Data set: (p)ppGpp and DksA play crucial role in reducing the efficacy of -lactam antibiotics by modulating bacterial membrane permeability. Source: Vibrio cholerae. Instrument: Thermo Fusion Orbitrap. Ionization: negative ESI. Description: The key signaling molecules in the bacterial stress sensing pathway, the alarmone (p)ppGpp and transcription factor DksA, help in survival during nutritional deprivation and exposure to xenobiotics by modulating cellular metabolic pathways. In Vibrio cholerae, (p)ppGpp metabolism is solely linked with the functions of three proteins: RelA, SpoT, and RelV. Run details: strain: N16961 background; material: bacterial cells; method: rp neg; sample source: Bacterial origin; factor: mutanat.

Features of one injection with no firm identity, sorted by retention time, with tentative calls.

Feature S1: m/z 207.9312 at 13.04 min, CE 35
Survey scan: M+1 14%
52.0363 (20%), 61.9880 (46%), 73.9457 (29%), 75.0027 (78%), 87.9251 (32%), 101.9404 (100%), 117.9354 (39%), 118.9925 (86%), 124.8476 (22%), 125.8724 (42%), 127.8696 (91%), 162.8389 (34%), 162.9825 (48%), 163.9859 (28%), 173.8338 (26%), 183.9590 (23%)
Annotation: Likely inorganic or metal-containing ion. Estimated probability 0.80.

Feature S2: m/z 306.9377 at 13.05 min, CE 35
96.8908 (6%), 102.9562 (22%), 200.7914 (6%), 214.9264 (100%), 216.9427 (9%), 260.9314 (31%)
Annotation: Likely inorganic or metal-containing ion. Estimated probability 0.80.

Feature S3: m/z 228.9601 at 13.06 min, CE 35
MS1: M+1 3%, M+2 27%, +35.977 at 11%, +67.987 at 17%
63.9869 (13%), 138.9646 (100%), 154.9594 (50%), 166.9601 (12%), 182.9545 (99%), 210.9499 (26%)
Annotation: Likely inorganic or metal-containing ion. Estimated probability 0.80.

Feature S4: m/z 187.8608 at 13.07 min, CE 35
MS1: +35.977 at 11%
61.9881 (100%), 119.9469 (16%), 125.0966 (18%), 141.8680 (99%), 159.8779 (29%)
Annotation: Likely inorganic or metal-containing ion. Estimated probability 0.80.

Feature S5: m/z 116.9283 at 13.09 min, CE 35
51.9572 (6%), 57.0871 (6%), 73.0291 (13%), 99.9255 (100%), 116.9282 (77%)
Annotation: Likely inorganic or metal-containing ion. Estimated probability 0.65.

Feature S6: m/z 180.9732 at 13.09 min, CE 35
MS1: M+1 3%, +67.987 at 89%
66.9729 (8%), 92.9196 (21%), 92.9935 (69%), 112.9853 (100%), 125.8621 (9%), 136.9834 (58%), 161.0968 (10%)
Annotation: Likely inorganic or metal-containing ion. Estimated probability 0.80.

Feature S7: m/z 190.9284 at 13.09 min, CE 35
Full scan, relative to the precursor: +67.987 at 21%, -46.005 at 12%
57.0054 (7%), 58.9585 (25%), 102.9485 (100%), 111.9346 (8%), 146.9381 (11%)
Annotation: Likely inorganic or metal-containing ion. Estimated probability 0.65.

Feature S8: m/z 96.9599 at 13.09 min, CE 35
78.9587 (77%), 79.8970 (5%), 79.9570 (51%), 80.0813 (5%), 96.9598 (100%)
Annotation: Likely inorganic or metal-containing ion. A better scan would help confirm this. Estimated probability 0.78.

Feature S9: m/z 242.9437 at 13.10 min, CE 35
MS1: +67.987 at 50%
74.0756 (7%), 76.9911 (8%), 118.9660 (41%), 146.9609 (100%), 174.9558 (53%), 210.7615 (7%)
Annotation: Likely inorganic or metal-containing ion. A better scan would help confirm this. Estimated probability 0.78.

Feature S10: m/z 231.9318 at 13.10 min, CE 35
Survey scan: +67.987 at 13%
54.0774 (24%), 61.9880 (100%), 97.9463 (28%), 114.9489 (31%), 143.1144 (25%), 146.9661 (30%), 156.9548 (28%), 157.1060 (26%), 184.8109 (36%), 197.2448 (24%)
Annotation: Likely inorganic or metal-containing ion. A better scan would help confirm this. Estimated probability 0.78.

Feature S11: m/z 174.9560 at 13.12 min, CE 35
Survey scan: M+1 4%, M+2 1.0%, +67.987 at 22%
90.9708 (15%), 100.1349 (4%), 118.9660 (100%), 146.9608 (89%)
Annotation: Probably not a sample metabolite as such: calcium adduct ion, CaC3H3O6-. Estimated probability 0.89.

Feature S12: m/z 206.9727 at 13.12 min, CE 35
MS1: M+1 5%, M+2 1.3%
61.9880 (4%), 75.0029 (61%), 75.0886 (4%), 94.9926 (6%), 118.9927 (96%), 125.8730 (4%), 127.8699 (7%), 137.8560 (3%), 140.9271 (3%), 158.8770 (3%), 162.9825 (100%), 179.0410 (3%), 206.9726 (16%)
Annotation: Likely inorganic or metal-containing ion. A better scan would help confirm this. Estimated probability 0.78.

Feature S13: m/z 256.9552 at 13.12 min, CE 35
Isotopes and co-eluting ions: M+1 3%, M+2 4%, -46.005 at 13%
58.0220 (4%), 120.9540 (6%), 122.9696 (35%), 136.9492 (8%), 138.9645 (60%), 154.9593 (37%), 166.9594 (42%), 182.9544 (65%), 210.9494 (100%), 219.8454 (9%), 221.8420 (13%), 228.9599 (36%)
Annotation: Likely inorganic or metal-containing ion. Estimated probability 0.80.

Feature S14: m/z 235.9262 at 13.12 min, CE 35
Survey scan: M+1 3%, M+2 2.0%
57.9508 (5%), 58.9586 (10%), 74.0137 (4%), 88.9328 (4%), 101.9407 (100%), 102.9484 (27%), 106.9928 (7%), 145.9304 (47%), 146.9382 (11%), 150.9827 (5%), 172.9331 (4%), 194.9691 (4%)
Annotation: Likely inorganic or metal-containing ion. Estimated probability 0.80.

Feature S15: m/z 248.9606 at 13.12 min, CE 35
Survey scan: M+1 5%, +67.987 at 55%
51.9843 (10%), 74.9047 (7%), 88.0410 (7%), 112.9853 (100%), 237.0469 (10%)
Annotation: Likely inorganic or metal-containing ion. Estimated probability 0.65.
